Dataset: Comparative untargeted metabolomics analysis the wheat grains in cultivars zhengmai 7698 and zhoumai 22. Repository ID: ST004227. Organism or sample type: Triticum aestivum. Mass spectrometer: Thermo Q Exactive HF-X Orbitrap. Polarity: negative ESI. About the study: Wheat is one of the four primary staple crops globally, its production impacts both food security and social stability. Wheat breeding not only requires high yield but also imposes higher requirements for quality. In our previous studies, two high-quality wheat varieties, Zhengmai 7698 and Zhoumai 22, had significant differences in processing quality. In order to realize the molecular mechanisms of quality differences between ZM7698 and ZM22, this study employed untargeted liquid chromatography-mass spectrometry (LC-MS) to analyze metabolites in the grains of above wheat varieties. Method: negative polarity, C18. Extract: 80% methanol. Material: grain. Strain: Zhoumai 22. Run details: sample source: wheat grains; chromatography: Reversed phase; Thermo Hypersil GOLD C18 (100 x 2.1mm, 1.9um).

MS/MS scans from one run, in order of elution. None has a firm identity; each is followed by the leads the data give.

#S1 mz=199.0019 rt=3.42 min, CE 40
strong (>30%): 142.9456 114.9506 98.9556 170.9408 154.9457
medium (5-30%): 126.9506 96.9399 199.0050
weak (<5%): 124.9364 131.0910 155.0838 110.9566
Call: Reads as inorganic or metal-containing ion. The spectrum may be mixed.

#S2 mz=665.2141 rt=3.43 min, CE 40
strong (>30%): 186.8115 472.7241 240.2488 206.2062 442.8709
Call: Ion formula probably C24H41O21-. Some main peaks are unassigned, so the spectrum may be mixed.

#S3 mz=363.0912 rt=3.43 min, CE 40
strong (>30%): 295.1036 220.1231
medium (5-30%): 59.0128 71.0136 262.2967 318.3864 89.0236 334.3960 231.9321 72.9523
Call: Composition C12H20NaO11-; not identified further. This ion alone may not settle the call.

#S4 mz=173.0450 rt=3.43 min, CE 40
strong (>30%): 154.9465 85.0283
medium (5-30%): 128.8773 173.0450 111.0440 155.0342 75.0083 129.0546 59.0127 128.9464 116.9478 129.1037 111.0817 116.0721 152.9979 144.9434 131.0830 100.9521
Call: Ion formula probably C7H9O5-. The spectrum may be mixed.

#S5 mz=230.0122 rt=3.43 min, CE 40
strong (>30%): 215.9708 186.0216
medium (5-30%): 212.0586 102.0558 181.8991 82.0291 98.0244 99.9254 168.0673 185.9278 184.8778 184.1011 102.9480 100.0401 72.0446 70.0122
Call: Reads as inorganic or metal-containing ion. This scan alone may not settle the call. The spectrum may be mixed.

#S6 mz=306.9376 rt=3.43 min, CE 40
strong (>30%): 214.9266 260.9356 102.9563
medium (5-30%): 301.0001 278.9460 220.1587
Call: Reads as inorganic or metal-containing ion. The spectrum may be mixed.

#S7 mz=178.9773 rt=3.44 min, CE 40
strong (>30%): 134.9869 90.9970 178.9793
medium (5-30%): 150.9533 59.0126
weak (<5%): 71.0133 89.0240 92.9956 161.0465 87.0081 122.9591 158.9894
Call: Reads as inorganic or metal-containing ion. This scan alone may not settle the call.

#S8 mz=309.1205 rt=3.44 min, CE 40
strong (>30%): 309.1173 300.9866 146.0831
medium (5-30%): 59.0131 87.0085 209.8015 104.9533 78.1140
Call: Ion formula probably C12H21O9-. This scan alone may not settle the call.
